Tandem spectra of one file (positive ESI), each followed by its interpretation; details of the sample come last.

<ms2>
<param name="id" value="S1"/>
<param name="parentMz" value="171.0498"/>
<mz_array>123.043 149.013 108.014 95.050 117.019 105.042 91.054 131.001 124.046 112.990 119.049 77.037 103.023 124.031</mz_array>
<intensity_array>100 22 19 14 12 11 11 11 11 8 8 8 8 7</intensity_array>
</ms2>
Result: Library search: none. Formula: undetermined. Low-mass fragments fit 95.050 C6H7O+. RT = 3.8 min

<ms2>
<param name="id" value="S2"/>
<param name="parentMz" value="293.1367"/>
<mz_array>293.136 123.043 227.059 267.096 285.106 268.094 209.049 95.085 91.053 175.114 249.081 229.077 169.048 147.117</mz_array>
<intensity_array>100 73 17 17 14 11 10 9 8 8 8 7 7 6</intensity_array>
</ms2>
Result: Composition C14H22NaO5+; not identified further. Another ion of the same compound would help confirm this. RT = 4.0 min

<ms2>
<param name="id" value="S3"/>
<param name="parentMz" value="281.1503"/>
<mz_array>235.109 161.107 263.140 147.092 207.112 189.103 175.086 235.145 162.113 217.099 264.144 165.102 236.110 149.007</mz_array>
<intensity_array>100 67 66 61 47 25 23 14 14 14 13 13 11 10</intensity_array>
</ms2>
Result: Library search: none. Formula: undetermined. Low-mass fragments fit 165.102 C9H13N2O+, 161.107 C10H13N2+. RT = 4.2 min

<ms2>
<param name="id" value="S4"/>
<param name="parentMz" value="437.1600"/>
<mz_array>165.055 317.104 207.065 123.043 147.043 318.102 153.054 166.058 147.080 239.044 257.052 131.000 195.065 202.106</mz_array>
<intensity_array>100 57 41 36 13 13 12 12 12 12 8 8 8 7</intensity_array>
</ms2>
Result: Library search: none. Ranked ion formulas (unconfirmed): C17H29N2O9S+, score 0.20. RT = 4.5 min

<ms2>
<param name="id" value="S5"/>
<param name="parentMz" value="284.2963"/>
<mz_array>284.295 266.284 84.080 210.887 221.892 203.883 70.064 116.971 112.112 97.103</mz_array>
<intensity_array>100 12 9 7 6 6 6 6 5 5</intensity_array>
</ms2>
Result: Ion C18H38NO+, likely [M+H]+ of C18H37NO; structure open. Estimated probability 0.70. RT = 9.3 min.
Peaks: 70.064: C4H8N+; 84.080: C5H10N+; 112.112: C7H14N+; 266.284: C18H36N+; 284.295: C18H38NO+ (precursor)

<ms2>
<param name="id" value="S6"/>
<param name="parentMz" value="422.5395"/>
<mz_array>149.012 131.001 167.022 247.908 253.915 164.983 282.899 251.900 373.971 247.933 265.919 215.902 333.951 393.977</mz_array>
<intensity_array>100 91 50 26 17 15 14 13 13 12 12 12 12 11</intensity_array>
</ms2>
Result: Reads as inorganic or metal-containing ion. Estimated probability 0.65. RT = 12.4 min

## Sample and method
Organism: Malus domestica
Mass spectrometer: maXis
Sample: material: apple cider; method: maXis Impact HD, C18, positive; extract: ethanol-water (9:1); strain: Newtown Pippin
Keywords: apple cider
Accession: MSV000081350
